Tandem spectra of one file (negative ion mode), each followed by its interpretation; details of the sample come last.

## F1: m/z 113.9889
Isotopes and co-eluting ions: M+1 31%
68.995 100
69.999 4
[M-H]- of C2HF3O2, probably Trifluoroacetic acid, O=C(O)C(F)(F)F. Class: Carboxylic acids and derivatives. What was isolated is the M+1 isotope of that ion. Retention 12.2 min. CE 40.

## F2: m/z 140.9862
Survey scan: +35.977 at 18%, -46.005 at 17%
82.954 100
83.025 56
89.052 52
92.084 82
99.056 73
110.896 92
Likely inorganic or metal-containing ion. A better scan would help confirm this. Retention 12.1 min. CE 40.

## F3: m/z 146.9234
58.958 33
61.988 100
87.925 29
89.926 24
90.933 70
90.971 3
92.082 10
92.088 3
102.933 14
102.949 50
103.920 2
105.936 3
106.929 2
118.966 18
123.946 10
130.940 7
Likely inorganic or metal-containing ion. The spectrum may be mixed. Retention 12.1 min. CE 40.

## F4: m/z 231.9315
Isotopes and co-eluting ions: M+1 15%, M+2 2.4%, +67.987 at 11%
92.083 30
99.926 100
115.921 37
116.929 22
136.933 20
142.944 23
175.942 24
Likely inorganic or metal-containing ion. Retention 12.1 min. CE 40.

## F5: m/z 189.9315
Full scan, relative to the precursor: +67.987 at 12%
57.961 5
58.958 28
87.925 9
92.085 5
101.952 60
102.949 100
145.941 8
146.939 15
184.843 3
Likely inorganic or metal-containing ion. Retention 12.1 min. CE 40.

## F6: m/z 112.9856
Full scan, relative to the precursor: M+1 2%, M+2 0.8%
68.995 100 CF3- (loss of CO2)
112.986 4 C2F3O2- (precursor)
[M-H]- of C2HF3O2, probably Trifluoroacetic acid, O=C(O)C(F)(F)F. Class: Carboxylic acids and derivatives. A better scan would help confirm this. Retention 12.1 min. CE 40.
Structure candidates for C2HF3O2 [M-H]-, most likely first: Trifluoroacetic acid, O=C(O)C(F)(F)F: 0.77; none of these: 0.23

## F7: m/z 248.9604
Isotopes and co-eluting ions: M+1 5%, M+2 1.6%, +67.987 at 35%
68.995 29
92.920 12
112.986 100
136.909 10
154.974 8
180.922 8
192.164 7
Likely inorganic or metal-containing ion. Retention 12.1 min. CE 40.

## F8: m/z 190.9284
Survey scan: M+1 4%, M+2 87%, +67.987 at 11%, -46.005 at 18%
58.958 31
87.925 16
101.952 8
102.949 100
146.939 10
Likely inorganic or metal-containing ion. Retention 12.2 min. CE 40.

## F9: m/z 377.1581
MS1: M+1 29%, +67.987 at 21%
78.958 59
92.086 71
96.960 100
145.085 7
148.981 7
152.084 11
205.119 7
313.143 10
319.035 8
Ion formula C18H26NaO7-; adduct and structure open. Another ion of the same compound would help confirm this. Some main peaks are unassigned, so the spectrum may be mixed. Retention 12.2 min. CE 40.

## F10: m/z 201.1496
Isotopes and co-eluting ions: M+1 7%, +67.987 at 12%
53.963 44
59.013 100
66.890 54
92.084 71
Ion formula C11H21O3-; adduct and structure open. Some main peaks are unassigned, so the spectrum may be mixed. Retention 12.0 min. CE 40.

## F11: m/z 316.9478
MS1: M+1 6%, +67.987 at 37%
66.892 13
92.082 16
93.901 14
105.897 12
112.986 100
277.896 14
Likely inorganic or metal-containing ion. Retention 12.2 min. CE 40.

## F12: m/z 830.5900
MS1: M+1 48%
115.776 28
215.996 28
279.234 100 C18H31O2-
519.513 33
Likely formula C44H84NO8P ([M+HCOO]-, ion C45H85NO10P-). Class: Glycerophospholipids. A better scan would help confirm this. Retention 12.2 min. CE 40.

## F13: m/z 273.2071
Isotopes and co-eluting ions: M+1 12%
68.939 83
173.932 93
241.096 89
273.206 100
Ion formula C15H29O4-; adduct and structure open. Some main peaks are unassigned, so the spectrum may be mixed. Retention 12.1 min. CE 40.

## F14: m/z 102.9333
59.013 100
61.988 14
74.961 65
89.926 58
Likely inorganic or metal-containing ion. The spectrum may be mixed. Retention 12.0 min. CE 40.

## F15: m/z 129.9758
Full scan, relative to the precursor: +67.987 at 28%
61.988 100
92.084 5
Likely inorganic or metal-containing ion. A better scan would help confirm this. Retention 12.0 min. CE 40.

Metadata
Source: Canis lupus familiaris
MS platform: Thermo Q Exactive Orbitrap
Material: serum
This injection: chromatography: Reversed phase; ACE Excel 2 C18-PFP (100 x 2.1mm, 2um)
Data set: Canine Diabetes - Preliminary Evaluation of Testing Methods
